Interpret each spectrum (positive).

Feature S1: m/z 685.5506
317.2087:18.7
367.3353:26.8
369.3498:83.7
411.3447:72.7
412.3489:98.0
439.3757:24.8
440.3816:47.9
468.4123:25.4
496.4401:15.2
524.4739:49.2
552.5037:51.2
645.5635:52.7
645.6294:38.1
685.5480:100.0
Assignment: Tentative composition C45H74NaO3+. This scan alone may not settle the call. It comes off at 9.2 min.

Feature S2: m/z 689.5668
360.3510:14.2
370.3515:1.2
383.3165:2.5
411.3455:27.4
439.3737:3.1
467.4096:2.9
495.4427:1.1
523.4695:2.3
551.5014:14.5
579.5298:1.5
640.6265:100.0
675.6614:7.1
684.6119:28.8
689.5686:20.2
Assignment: Tentative composition C41H78NaO6+. Much of the strong signal is not assigned to this ion. It comes off at 9.2 min.

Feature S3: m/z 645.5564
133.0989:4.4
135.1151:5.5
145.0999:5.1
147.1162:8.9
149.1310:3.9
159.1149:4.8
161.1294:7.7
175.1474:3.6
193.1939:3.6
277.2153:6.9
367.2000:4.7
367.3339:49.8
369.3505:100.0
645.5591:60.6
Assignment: A weak lead: CE 18:4, C45H72O2, [M+H]+. It comes off at 9.1 min.
Peaks:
  645.5591 precursor
  369.3505 C27H45+
  367.3339 C27H43+
  277.2153 C18H29O2+
  147.1162 C11H15+
  145.0999 C11H13+

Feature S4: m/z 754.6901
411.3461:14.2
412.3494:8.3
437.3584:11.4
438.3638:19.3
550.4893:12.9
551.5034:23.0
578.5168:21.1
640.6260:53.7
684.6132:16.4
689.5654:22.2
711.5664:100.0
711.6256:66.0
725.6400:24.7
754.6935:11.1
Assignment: Tentative composition C46H92NO6+. Much of the strong signal is not assigned to this ion. It comes off at 9.2 min.

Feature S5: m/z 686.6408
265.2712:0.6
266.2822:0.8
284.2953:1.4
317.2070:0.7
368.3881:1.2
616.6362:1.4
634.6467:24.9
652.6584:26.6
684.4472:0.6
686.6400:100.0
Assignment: Ion formula C43H85NNaO3+; adduct and structure open. This ion alone may not settle the call. It comes off at 9.1 min.

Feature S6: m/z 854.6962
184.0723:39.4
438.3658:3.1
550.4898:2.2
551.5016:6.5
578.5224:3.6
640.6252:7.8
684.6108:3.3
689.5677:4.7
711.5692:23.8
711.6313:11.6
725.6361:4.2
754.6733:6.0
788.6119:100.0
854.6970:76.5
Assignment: Tentative composition C50H97NO7P+. This scan alone may not settle the call. It comes off at 9.2 min.

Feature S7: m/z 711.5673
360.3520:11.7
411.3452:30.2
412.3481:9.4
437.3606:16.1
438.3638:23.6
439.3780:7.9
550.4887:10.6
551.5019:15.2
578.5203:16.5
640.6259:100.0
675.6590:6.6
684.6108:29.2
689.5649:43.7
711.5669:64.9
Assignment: Tentative composition C47H76NaO3+. This scan alone may not settle the call. Much of the strong signal is not assigned to this ion. It comes off at 9.2 min.

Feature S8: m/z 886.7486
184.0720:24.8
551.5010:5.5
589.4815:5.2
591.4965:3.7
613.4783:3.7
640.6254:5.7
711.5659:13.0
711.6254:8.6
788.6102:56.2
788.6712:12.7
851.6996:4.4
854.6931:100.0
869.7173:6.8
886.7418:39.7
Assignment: Tentative composition C55H100NO7+. It comes off at 9.2 min.
Peaks:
  886.7418 precursor
  869.7173 C55H97O7+ (NH3 lost)
  854.6931 C54H94O7+•
  788.6712 C49H90NO6+ (C6H10O lost)
  711.6254 C47H83O4+
  640.6254 C40H82NO4+
  589.4815 C37H65O5+
  551.5010 C35H67O4+
  184.0720 C9H12O4+•

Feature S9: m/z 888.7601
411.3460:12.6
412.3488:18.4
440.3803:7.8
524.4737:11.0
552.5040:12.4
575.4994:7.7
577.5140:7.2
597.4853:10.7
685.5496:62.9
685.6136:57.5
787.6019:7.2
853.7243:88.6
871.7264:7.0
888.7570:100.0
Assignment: Likely formula C55H98O7 ([M+NH4]+, ion C55H102NO7+). Class: Glycerolipids. This scan alone may not settle the call. It comes off at 9.2 min.
Peaks:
  888.7570 precursor
  853.7243 C55H97O6+ (H2O + NH3 lost)
  685.6136 C45H81O4+
  577.5140 C37H69O4+
  575.4994 C37H67O4+
  411.3460 C25H47O4+

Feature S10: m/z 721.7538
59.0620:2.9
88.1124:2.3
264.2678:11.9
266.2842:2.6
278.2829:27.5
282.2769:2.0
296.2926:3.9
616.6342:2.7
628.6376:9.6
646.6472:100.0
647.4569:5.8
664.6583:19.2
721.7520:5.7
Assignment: Candidate ion formulas, none certain: C47H97N2O2+, score 0.13. It comes off at 9.1 min.

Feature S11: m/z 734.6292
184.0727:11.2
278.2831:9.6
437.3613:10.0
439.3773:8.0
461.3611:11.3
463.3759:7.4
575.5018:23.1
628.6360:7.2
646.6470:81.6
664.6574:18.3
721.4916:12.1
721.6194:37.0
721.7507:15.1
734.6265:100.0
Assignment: Tentative composition C45H84NO6+. It comes off at 9.1 min.
Peaks:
  734.6265 precursor
  721.6194 C44H83NO6+•
  646.6470 C43H84NO2+ (C2O4 lost)
  628.6360 C43H82NO+
  575.5018 C37H67O4+
  463.3759 C29H51O4+
  461.3611 C29H49O4+
  439.3773 C27H51O4+
  437.3613 C27H49O4+
  278.2831 C19H36N+
  184.0727 C9H12O4+•

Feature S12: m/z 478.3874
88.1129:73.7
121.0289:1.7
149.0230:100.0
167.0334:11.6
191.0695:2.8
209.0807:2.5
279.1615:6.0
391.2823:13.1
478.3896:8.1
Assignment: Tentative composition C29H52NO4+. It comes off at 9.2 min.
Peaks:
  478.3896 precursor
  391.2823 C24H39O4+ (C5H13N lost)
  167.0334 C8H7O4+
  149.0230 C8H5O3+
  88.1129 C5H14N+

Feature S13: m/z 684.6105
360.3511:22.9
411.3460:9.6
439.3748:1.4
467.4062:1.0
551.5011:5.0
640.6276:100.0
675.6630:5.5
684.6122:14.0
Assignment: Tentative composition C41H82NO6+. This scan alone may not settle the call. It comes off at 9.2 min.

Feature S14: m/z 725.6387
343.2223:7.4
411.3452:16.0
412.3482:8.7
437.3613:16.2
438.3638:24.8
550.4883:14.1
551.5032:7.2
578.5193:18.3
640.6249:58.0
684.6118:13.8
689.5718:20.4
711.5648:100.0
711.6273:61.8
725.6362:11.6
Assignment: Tentative composition C43H85N2O6+. This ion alone may not settle the call. It comes off at 9.2 min.

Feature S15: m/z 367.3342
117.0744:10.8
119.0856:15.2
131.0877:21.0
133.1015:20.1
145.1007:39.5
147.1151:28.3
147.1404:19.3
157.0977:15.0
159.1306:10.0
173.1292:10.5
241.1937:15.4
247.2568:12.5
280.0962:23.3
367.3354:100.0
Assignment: Tentative composition C27H43+. It comes off at 9.1 min.

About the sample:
Source: Homo sapiens
Material: plasma
Title: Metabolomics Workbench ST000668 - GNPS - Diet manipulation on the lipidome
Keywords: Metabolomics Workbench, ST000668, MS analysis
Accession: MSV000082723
